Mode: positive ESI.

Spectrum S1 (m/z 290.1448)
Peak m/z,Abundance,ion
76.0459,13,
81.0713,15,C6H9+
93.0734,18,
95.0876,22,C7H11+ (loss of C6H13NO4S)
104.9979,15,
109.1039,51,
119.0867,19,C9H11+ (loss of C4H13NO4S)
125.0456,15,
132.0130,46,C4H6NO2S+ (loss of C9H18O2)
135.0811,49,C9H11O+ (loss of C4H13NO3S)
136.0876,14,
141.0760,20,C8H13S+ (loss of C5H11NO4)
154.1258,134,
173.1227,18,
177.0770,14,
184.1194,16,
186.1490,71,C10H20NO2+ (loss of C3H4O2S)
212.1133,114,C11H18NOS+ (loss of C2H6O3)
213.1131,19,C11H17O4+ (loss of C2H7NS)
230.1205,30,C11H20NO2S+ (loss of C2H4O2)
231.1230,17,
240.1159,15,
244.1383,90,C12H22NO2S+ (loss of CH2O2)
258.1219,32,
273.1185,175,C13H21O4S+ (loss of NH3)
273.1732,16,
274.1196,14,
290.1444,999,C13H24NO4S+ precursor
Assignment: C13H24NO4S+; most likely C13H23NO4S as [M+H]+. No structure assigned. Likely class: Carboxylic acids and derivatives. Confidence 0.85. Retention 2.2 min.
Ranked candidates for C13H23NO4S [M+H]+: 0.21 COC(=O)CCCCCCCC1NC(C(=O)O)CS1 (in silico); 0.79 none of these

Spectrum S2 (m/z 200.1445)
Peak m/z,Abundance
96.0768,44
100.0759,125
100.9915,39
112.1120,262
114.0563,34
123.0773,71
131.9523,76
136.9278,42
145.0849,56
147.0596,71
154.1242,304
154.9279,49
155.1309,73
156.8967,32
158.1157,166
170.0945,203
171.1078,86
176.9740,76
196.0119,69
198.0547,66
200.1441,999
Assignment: Ion formula probably C14H18N+. A better scan would help confirm this. Retention 2.2 min.

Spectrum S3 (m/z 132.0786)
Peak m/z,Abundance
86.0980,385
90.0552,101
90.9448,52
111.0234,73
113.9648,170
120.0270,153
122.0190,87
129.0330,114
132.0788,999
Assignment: Ion formula probably C4H10N3O2+. A better scan would help confirm this. Retention 2.3 min.

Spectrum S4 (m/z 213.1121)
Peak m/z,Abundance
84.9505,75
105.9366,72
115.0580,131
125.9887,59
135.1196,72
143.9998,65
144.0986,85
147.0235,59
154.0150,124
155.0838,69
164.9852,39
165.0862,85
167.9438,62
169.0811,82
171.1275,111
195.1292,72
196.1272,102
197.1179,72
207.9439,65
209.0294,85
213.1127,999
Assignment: Ion formula probably C11H17O4+. A better scan would help confirm this. Retention 2.3 min.

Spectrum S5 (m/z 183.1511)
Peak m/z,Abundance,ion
85.0650,37,
97.9705,47,
113.9660,41,
121.0379,37,
125.0824,39,
131.9744,43,
141.9592,111,
149.9919,33,
155.9751,29,
156.1126,37,
156.1398,939,C9H18NO+ (loss of HCN)
157.1425,174,
159.9702,133,
183.1517,999,C10H19N2O+ precursor
Assignment: C10H19N2O+; most likely C10H18N2O as [M+H]+. No structure assigned. A better scan would help confirm this. Confidence 0.86. Retention 2.3 min.

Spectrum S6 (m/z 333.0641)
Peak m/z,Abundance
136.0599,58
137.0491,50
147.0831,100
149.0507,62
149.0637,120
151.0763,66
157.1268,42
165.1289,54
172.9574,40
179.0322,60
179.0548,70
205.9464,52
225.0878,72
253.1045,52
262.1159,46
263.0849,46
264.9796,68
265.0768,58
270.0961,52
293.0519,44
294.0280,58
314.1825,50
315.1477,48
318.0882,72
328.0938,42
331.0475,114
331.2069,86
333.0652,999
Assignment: Composition C12H14N4NaO4S+; not identified further. Another ion of the same compound would help confirm this. Retention 2.4 min.

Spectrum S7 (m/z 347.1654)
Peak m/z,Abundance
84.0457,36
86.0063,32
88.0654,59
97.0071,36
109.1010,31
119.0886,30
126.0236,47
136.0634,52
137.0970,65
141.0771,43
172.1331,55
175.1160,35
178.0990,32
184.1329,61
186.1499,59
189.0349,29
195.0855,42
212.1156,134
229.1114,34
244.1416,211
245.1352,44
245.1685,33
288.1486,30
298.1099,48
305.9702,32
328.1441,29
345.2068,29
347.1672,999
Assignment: Fragments with one fitting formula: 84.0457 C4H6NO+. Candidate ion formulas, none certain: C15H27N2O5S+ (score 0.23, explains 87%). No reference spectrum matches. Retention 2.4 min.

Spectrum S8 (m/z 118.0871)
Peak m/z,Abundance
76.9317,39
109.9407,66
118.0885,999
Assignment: Ion formula probably C5H12NO2+. A better scan would help confirm this. Retention 2.4 min.

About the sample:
Acquired on: maXis
Run type: pooled QC
Project: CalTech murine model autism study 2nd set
